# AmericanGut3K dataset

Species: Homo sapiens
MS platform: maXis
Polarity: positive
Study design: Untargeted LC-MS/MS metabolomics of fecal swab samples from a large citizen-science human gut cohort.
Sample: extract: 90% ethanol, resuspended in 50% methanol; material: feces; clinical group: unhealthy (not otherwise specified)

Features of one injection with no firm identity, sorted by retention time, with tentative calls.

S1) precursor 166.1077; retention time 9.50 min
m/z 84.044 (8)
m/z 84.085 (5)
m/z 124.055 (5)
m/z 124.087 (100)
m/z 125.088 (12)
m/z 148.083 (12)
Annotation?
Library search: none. Formula: undetermined.

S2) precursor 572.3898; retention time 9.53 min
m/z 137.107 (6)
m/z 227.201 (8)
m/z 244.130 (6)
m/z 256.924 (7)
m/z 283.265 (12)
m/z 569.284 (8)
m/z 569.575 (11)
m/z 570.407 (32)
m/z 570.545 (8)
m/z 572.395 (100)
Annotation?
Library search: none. Formula: undetermined. Fragments with one fitting formula: 137.107 C8H13N2+.

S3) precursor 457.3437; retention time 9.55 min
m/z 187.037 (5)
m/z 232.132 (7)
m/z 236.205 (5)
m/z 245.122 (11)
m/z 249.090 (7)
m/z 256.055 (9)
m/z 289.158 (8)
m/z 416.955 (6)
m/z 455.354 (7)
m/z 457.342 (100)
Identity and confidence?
Best ion formula, uncertain: C28H45N2O3+. This scan alone may not settle the call.

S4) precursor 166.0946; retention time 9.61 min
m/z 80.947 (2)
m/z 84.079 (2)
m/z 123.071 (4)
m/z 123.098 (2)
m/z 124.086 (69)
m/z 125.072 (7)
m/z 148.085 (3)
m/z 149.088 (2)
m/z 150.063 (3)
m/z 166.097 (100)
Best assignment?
Likely formula C8H11N3O ([M+H]+, ion C8H12N3O+).
Possible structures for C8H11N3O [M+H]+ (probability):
  CC(=O)Nc1ccc(C)c(N)n1 (in silico), p=8%
  CC(=O)Nc1cc(C)cc(N)n1 (in silico), p=4%
  CC(=O)Nc1nc(N)ccc1C (in silico), p=3%
  other, p=85%
Annotated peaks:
  124.086: C6H10N3+ (loss of C2H2O)
  125.072: C6H9N2O+ (loss of C2H3N)
  166.097: C8H12N3O+ (precursor)

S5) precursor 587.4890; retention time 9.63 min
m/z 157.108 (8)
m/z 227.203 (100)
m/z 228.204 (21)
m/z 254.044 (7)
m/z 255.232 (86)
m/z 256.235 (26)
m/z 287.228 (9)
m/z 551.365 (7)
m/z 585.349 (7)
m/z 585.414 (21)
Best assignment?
Best ion formula, uncertain: C34H67O7+.

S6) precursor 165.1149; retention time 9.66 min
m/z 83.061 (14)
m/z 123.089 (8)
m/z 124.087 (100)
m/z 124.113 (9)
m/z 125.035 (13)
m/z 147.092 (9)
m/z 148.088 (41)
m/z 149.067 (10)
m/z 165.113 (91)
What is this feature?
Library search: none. Formula: undetermined. Mass differences fit NH3 to 148.088. Fragments with one fitting formula: 83.061 C4H7N2+.

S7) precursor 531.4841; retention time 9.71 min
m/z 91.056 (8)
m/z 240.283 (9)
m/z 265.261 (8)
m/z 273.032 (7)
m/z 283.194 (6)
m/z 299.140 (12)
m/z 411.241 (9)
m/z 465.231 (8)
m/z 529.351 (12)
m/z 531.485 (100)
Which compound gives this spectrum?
Best ion formula, uncertain: C32H64N2NaO2+. This ion alone may not settle the call.

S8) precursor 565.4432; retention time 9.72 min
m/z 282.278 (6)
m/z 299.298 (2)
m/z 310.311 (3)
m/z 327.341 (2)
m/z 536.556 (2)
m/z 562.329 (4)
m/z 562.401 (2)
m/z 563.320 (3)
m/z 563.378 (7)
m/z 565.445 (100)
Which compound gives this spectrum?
Best ion formula, uncertain: C32H62NaO6+. This ion alone may not settle the call.

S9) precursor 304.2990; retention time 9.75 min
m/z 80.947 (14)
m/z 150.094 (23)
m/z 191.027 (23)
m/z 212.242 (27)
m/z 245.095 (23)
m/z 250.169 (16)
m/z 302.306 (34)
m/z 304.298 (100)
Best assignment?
Best ion formula, uncertain: C21H38N+. Some main peaks are unassigned, so the spectrum may be mixed.

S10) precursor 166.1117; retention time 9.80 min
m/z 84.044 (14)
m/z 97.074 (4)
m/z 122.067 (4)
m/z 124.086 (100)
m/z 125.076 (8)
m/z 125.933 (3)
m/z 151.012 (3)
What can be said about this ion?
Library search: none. Formula: undetermined.

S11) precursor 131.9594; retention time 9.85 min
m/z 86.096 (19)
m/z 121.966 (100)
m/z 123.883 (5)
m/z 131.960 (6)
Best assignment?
Reads as inorganic or metal-containing ion.

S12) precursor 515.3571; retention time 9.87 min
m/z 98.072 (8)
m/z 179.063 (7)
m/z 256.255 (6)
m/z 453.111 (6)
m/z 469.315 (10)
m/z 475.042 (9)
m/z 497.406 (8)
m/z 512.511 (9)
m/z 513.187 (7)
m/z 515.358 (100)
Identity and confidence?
Best ion formula, uncertain: C28H51O8+. This scan alone may not settle the call.

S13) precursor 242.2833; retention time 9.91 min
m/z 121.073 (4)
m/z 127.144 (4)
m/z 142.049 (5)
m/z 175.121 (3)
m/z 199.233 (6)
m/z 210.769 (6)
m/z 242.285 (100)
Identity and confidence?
Best ion formula, uncertain: C16H36N+.

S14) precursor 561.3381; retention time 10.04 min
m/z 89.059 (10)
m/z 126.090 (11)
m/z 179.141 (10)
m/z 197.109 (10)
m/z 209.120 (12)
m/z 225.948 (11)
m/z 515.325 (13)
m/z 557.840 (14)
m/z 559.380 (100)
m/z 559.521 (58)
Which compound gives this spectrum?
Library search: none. Formula: undetermined. Fragments with one fitting formula: 89.059 C4H9O2+.

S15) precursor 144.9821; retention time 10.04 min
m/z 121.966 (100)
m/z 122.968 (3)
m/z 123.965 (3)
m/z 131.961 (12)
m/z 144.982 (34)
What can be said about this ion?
Reads as inorganic or metal-containing ion.

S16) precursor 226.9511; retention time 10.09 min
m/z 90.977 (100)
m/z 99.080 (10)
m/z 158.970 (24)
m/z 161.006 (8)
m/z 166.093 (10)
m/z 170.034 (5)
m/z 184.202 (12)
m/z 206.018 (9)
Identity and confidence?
Reads as salt cluster ion (C3H3O6Na4+). This scan alone may not settle the call.

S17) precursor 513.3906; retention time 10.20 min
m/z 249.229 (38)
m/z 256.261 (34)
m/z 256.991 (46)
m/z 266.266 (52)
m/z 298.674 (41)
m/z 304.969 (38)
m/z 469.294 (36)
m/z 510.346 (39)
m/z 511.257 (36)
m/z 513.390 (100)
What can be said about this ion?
Best ion formula, uncertain: C33H53O4+. This scan alone may not settle the call. Some main peaks are unassigned, so the spectrum may be mixed.

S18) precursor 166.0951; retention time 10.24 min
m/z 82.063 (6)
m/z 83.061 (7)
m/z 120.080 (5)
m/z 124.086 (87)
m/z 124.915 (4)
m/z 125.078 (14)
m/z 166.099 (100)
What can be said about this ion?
Likely formula C8H11N3O ([M+H]+, ion C8H12N3O+).
Possible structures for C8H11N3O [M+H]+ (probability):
  CC(=O)Nc1ccc(C)c(N)n1 (in silico), p=8%
  CC(=O)Nc1cc(C)cc(N)n1 (in silico), p=4%
  CC(=O)Nc1nc(N)ccc1C (in silico), p=3%
  other, p=85%
Annotated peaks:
  83.061: C4H7N2+ (loss of C4H5NO)
  124.086: C6H10N3+ (loss of C2H2O)
  166.099: C8H12N3O+ (precursor)

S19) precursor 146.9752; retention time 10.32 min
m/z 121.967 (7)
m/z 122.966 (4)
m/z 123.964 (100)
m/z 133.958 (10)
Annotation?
Reads as inorganic or metal-containing ion.

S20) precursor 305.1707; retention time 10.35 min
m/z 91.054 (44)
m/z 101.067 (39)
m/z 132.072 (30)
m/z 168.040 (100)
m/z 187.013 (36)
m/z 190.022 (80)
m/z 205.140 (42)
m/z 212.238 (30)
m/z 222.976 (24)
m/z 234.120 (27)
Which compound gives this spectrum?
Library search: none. Formula: undetermined. Fragments with one fitting formula: 91.054 C7H7+.

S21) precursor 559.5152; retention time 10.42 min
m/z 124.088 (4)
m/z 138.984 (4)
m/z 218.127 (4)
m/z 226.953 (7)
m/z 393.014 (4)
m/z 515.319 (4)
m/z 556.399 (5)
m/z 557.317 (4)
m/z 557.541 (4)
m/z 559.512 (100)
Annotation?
Best ion formula, uncertain: C34H68N2NaO2+. This ion alone may not settle the call.

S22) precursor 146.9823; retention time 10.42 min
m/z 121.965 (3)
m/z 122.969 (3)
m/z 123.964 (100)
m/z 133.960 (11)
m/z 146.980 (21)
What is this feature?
Reads as inorganic or metal-containing ion.

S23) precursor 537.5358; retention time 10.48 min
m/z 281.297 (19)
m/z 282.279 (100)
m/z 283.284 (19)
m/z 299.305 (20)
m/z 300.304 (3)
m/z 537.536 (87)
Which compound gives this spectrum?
Likely formula C34H68N2O2 ([M+H]+, ion C34H69N2O2+). This scan alone may not settle the call.
Possible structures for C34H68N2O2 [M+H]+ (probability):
  N-[2-(hexadecanoylamino)ethyl]hexadecanamide, CCCCCCCCCCCCCCCC(=O)NCCNC(=O)CCCCCCCCCCCCCCC, p=45%
  other, p=55%
Annotated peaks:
  282.279: C18H36NO+
  299.305: C18H39N2O+
  537.536: C34H69N2O2+ (precursor)

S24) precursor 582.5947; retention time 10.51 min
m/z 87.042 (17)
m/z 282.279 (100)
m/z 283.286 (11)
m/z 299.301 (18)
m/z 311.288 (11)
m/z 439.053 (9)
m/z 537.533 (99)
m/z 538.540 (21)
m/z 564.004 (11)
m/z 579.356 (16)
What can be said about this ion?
Tentatively N-[2-(hexadecanoylamino)ethyl]octadecanamide, CCCCCCCCCCCCCCCCCC(=O)NCCNC(=O)CCCCCCCCCCCCCCC or a related isomer (C36H72N2O2, [M+NH4]+). This scan alone may not settle the call.
Possible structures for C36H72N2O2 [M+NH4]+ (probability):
  N-[2-(hexadecanoylamino)ethyl]octadecanamide, CCCCCCCCCCCCCCCCCC(=O)NCCNC(=O)CCCCCCCCCCCCCCC, p=63%
  other, p=37%
Annotated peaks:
  282.279: C18H36NO+
  537.533: C34H69N2O2+ (loss of C2H7N)

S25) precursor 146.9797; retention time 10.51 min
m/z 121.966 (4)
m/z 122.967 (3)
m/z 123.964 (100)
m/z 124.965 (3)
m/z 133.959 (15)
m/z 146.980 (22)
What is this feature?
Reads as inorganic or metal-containing ion.
